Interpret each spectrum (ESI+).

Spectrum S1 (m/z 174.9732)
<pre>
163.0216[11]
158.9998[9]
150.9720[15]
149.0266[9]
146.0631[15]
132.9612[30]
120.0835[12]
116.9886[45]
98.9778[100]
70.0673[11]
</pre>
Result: Reads as chromium adduct ion (CrC3H8N2OCl+). tR 2.5 min.

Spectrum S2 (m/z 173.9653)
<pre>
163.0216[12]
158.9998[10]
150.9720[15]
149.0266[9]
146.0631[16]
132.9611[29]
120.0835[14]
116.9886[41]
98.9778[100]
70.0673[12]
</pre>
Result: Reads as chromium adduct ion (CrC3H7N2OCl+). tR 2.7 min.

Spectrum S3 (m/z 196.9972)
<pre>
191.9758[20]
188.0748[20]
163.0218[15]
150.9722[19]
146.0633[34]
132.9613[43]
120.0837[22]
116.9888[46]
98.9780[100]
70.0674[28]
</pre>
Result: Reads as chromium adduct ion (CrC6H11NOS+). tR 2.8 min.

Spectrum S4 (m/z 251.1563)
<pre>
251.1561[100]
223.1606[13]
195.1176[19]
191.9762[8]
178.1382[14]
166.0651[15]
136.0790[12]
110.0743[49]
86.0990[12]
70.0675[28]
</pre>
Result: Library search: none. No formula scored well. Neutral losses: CO to 223.1606. tR 2.8 min.

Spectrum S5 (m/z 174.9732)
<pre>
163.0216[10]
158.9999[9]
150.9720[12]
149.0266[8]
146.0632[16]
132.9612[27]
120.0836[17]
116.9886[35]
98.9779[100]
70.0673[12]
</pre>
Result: Reads as chromium adduct ion (CrC3H8N2OCl+). tR 2.9 min.

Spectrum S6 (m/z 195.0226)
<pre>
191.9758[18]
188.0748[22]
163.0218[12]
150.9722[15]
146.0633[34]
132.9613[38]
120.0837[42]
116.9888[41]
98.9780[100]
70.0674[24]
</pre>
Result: Tentative composition C8H7N2O2S+. Some main peaks are unassigned, so the spectrum may be mixed. tR 3.0 min.

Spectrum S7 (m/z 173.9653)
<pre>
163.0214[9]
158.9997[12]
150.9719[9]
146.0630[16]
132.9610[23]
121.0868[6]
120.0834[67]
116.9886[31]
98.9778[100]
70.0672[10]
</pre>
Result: Reads as chromium adduct ion (CrC3H7N2OCl+). tR 3.1 min.

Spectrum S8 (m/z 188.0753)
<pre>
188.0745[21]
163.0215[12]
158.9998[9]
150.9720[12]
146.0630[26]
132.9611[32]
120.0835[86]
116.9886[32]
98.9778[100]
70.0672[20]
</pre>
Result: Tentative composition C8H14NO2S+. tR 3.2 min.

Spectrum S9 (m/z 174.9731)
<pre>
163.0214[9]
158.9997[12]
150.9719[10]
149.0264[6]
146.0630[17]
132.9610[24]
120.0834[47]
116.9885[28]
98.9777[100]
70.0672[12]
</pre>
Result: Reads as chromium adduct ion (CrC3H8N2OCl+). tR 3.2 min.

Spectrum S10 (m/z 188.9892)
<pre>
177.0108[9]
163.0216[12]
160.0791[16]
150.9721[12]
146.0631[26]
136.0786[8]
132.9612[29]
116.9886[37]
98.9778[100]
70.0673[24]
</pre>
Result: Reads as chromium adduct ion (CrC4H10N2OCl+). tR 3.3 min.

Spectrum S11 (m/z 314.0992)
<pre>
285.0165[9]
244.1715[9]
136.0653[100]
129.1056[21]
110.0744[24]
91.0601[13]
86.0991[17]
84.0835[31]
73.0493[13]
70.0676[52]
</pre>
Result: Tentative composition C12H16N3O7+. This spectrum alone may not be enough to confirm it. Some main peaks are unassigned, so the spectrum may be mixed. tR 3.4 min.

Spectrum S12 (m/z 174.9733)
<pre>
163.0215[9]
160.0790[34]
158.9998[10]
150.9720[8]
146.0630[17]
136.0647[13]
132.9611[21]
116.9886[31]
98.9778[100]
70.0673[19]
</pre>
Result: Reads as chromium adduct ion (CrC3H8N2OCl+). tR 3.5 min.

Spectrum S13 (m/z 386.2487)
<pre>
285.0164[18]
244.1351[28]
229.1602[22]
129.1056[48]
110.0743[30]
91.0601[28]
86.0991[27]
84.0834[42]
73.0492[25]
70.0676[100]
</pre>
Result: Tentative composition C18H33N4O5+. The selected precursor is its M+1 isotope peak. tR 3.8 min.

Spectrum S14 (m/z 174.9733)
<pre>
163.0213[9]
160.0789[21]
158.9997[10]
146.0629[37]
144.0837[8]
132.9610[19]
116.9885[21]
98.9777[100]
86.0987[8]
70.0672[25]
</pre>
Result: Reads as chromium adduct ion (CrC3H8N2OCl+). tR 3.9 min.

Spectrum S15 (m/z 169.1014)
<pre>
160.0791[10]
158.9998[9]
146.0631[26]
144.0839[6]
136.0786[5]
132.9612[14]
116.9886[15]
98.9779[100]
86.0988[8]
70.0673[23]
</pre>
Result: Tentative composition C13H13+. Possibly formed in the source. Some main peaks are unassigned, so the spectrum may be mixed. tR 3.9 min.

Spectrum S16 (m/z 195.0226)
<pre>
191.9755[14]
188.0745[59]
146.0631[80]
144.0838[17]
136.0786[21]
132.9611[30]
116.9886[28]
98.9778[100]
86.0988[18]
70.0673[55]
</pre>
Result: Tentative composition C8H7N2O2S+. Some main peaks are unassigned, so the spectrum may be mixed. tR 4.0 min.

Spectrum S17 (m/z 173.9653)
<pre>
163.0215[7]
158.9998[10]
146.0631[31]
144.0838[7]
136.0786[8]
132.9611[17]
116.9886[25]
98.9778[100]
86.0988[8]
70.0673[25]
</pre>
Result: Reads as chromium adduct ion (CrC3H7N2OCl+). tR 4.1 min.

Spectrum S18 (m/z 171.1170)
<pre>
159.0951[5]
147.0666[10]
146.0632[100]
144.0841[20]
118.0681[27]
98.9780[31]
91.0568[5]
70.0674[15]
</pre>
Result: Tentative composition C13H15+. Possibly formed in the source. Some main peaks are unassigned, so the spectrum may be mixed. tR 4.6 min.

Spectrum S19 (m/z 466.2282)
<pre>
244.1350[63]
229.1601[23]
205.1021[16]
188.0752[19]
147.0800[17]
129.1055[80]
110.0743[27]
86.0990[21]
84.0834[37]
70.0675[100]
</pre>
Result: The ion is C19H33N5NaO7+. This ion alone may not settle the call. Some main peaks are unassigned, so the spectrum may be mixed. tR 4.6 min.

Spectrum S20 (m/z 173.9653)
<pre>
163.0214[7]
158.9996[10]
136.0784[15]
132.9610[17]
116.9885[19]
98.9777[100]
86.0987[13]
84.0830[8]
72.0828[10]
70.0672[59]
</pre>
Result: Reads as chromium adduct ion (CrC3H7N2OCl+). tR 4.9 min.

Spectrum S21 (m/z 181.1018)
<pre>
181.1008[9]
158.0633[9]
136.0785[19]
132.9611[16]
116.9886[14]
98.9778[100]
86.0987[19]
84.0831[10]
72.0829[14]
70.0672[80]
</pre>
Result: Tentative composition C14H13+. Possibly formed in the source. Some main peaks are unassigned, so the spectrum may be mixed. tR 5.0 min.

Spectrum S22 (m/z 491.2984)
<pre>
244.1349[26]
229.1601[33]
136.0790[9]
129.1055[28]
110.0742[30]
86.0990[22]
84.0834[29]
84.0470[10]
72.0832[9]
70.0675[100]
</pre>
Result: Tentative composition C24H39N6O5+. This ion alone may not settle the call. Some main peaks are unassigned, so the spectrum may be mixed. tR 5.4 min.

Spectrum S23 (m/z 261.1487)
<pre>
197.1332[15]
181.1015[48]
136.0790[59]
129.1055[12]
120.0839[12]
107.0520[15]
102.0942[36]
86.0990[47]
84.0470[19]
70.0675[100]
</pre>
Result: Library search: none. No formula scored well. Neutral losses: CH2O2 + H2O to 197.1332, C5H8O4 to 129.1055. tR 5.5 min.

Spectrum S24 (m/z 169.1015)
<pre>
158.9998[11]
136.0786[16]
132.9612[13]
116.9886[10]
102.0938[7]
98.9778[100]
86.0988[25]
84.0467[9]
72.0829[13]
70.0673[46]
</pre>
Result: Tentative composition C13H13+. Possibly formed in the source. Some main peaks are unassigned, so the spectrum may be mixed. tR 5.5 min.

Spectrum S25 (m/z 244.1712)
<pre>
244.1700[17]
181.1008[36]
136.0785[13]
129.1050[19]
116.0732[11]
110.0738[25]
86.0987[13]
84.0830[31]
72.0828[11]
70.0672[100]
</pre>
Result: Tentative composition C16H22NO+. Possibly formed in the source. Some main peaks are unassigned, so the spectrum may be mixed. tR 6.1 min.

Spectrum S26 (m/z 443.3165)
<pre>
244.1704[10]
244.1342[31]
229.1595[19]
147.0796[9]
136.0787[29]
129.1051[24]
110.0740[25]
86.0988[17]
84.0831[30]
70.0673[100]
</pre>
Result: Tentative composition C28H43O4+. This spectrum alone may not be enough to confirm it. Some main peaks are unassigned, so the spectrum may be mixed. tR 6.2 min.

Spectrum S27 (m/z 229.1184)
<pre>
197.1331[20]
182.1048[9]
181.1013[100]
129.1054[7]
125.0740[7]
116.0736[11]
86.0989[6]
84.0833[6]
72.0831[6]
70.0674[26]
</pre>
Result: Tentative composition C10H17N2O4+. Possibly formed in the source. Some main peaks are unassigned, so the spectrum may be mixed. tR 6.2 min.

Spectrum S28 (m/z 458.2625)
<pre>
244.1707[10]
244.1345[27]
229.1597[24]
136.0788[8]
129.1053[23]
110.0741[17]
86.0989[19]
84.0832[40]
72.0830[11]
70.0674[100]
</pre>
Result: The ion is C20H36N5O7+. This ion alone may not settle the call. Some main peaks are unassigned, so the spectrum may be mixed. tR 6.4 min.

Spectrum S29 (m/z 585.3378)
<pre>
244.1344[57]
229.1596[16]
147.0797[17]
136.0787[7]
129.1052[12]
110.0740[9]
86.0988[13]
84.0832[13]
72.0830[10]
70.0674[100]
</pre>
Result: Tentative composition C25H45N8O8+. This spectrum alone may not be enough to confirm it. Some main peaks are unassigned, so the spectrum may be mixed. tR 6.7 min.

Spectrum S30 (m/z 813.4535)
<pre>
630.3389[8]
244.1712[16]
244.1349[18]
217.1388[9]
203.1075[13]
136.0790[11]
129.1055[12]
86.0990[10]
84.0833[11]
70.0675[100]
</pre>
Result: Tentative composition C36H62N9O12+. The selected precursor is its M+1 isotope peak. tR 6.9 min.

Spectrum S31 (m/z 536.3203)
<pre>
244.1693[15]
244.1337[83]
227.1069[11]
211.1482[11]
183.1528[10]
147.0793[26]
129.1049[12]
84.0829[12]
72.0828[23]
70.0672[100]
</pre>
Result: Tentative composition C25H42N7O6+. This spectrum alone may not be enough to confirm it. Some main peaks are unassigned, so the spectrum may be mixed. tR 6.9 min.

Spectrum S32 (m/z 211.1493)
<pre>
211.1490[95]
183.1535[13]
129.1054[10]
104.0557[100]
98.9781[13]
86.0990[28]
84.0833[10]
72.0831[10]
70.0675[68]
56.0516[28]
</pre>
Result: Tentative composition C16H19+. Possibly formed in the source. Some main peaks are unassigned, so the spectrum may be mixed. tR 7.0 min.

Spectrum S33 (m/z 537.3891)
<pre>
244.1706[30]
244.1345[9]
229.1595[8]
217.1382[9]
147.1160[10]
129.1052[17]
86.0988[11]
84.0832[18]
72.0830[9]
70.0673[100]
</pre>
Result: Tentative composition C30H53N2O6+. This spectrum alone may not be enough to confirm it. Some main peaks are unassigned, so the spectrum may be mixed. tR 7.1 min.

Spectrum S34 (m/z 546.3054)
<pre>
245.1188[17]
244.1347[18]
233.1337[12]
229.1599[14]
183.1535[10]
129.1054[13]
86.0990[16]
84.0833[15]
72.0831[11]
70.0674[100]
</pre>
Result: Tentative composition C30H44NO8+. This spectrum alone may not be enough to confirm it. Some main peaks are unassigned, so the spectrum may be mixed. tR 7.3 min.

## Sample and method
Organism: Buttiauxella noackiae
Acquired on: Q Exactive
Preparation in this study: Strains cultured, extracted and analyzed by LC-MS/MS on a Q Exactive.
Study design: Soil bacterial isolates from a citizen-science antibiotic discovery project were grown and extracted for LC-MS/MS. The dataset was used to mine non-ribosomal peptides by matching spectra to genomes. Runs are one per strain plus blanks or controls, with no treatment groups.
This injection: strain: NSW 11
Title: Tiny Earth JGI strains Batch 1
Accession: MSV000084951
